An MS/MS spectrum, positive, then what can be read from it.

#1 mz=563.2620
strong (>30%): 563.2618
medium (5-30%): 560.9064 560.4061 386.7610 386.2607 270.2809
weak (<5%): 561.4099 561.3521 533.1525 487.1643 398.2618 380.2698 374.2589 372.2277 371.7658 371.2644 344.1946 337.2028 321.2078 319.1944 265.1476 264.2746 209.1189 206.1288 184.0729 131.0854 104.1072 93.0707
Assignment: By mass alone: 131.0854 C10H11+, 104.1072 C5H14NO+, 93.0707 C7H9+. No confident formula. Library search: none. Retention 530 s.

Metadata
Organism or sample type: Mus musculus
Acquired on: Bruker impact HD (Q-TOF)
Preparation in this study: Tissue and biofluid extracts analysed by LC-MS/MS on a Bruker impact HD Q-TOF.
Sample: time: embryonic day 17.5; treatment: poly(I:C) (maternal immune stimulation); material: fetal intestine
Dataset: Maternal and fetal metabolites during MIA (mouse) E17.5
Tags: Microbiome, pregnancy, fetomaternal
Repository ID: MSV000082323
